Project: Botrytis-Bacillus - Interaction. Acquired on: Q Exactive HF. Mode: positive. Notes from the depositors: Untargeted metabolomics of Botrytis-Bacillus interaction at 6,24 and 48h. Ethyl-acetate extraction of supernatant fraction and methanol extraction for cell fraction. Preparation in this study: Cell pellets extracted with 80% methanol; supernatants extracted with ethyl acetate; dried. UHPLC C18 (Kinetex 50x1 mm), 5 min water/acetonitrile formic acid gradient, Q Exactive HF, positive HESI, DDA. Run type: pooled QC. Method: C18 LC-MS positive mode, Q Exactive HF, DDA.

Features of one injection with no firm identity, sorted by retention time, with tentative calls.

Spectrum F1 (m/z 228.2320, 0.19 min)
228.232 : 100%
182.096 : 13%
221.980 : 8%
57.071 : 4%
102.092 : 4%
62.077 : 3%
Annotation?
Best ion formula, uncertain: C14H30NO+.

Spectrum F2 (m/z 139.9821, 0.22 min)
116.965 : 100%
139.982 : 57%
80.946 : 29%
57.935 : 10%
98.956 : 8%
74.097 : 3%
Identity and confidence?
Likely inorganic or metal-containing ion.

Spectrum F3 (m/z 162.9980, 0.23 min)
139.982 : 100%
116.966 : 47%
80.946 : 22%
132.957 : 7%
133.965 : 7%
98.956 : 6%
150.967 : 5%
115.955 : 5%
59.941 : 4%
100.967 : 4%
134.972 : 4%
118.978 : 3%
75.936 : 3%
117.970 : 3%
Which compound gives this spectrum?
Likely inorganic or metal-containing ion.

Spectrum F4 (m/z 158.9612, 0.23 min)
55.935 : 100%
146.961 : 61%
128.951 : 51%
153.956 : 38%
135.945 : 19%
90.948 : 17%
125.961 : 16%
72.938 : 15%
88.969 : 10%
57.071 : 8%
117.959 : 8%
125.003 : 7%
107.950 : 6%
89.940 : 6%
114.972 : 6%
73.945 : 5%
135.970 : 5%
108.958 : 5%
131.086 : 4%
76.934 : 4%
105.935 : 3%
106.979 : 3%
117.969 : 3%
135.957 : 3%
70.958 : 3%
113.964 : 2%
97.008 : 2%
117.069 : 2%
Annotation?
Likely inorganic or metal-containing ion.

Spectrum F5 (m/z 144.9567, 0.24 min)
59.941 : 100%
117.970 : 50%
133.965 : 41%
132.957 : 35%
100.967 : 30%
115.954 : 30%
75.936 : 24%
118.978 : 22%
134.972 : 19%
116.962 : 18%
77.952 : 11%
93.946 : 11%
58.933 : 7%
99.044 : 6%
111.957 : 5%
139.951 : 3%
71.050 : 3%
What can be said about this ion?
Likely inorganic or metal-containing ion.

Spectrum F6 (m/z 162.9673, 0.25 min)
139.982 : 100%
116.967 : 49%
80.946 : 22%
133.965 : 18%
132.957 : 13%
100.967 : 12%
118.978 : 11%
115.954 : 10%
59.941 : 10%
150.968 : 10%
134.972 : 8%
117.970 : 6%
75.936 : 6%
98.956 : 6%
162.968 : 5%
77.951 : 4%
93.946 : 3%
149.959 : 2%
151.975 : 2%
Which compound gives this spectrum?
Likely inorganic or metal-containing ion.

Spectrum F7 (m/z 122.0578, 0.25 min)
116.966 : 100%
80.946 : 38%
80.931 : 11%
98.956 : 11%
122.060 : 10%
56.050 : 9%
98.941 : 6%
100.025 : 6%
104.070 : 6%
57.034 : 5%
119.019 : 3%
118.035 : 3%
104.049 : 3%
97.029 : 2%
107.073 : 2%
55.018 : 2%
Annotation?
Likely inorganic or metal-containing ion. This scan alone may not settle the call.

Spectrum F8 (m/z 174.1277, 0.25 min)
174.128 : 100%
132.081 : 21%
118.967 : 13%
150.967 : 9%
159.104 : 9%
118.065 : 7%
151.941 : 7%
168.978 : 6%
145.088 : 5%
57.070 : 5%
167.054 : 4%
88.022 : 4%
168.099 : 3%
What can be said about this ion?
[M+H]+ of C12H15N; best candidate, uncertain: 2,2,4-Trimethyl-1,2-dihydroquinoline, CC1=CC(C)(C)Nc2ccccc21.
Peak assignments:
- 174.128 C12H16N+ precursor
- 159.104 C11H13N+•
- 145.088 C10H11N+•
- 132.081 C9H10N+ loss of C3H6
- 118.065 C8H8N+ loss of C4H8
- 57.070 C4H9+ loss of C8H7N
Structure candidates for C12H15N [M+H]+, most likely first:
- 2,2,4-Trimethyl-1,2-dihydroquinoline, CC1=CC(C)(C)Nc2ccccc21, p=0.70
- none of these, p=0.30

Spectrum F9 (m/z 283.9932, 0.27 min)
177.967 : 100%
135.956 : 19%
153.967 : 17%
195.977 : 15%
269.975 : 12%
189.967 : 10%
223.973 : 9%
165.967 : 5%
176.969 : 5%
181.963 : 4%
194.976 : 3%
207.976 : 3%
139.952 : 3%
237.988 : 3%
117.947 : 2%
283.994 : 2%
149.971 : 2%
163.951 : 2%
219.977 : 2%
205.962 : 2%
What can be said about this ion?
Likely inorganic or metal-containing ion.

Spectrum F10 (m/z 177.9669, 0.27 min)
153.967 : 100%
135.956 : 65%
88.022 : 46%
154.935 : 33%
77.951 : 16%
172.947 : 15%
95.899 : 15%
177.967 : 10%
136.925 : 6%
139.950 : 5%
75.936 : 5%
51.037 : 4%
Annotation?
Likely inorganic or metal-containing ion.

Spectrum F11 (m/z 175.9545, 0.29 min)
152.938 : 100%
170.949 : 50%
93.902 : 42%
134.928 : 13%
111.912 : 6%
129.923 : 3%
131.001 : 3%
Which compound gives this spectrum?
Likely inorganic or metal-containing ion.

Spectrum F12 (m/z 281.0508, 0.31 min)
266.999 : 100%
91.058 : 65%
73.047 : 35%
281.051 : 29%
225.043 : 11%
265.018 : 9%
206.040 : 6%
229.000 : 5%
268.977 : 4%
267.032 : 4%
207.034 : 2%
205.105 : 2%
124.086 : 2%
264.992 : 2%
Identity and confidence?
Likely siloxane background ion.

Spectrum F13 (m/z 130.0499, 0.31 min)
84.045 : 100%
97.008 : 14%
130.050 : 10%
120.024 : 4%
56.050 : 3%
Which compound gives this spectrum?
C5H8NO3+; most likely C5H7NO3 as [M+H]+. No structure assigned.
Peak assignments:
- 130.050 C5H8NO3+ precursor
- 84.045 C4H6NO+ loss of CH2O2
Structure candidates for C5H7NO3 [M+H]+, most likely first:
- Pyroglutamic acid, O=C1CCC(C(=O)O)N1, p=0.27
- none of these, p=0.73

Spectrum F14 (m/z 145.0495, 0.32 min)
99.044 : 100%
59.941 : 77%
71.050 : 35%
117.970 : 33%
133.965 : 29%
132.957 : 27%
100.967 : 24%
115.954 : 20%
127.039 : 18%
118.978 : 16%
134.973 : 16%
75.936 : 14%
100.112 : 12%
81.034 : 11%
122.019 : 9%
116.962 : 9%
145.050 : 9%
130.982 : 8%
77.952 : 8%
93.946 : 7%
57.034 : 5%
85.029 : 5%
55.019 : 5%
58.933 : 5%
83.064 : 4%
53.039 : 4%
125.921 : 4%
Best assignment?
The ion is C6H9O4+. This scan alone may not settle the call. Some main peaks are unassigned, so the spectrum may be mixed.

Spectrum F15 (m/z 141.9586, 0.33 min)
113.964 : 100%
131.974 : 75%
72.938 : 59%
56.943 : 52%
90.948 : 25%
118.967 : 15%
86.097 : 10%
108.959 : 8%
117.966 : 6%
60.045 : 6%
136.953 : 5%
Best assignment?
Likely inorganic or metal-containing ion.

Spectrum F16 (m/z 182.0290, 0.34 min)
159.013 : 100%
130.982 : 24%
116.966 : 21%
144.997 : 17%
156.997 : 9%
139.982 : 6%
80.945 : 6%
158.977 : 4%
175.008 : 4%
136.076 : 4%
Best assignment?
Likely inorganic or metal-containing ion. This scan alone may not settle the call.
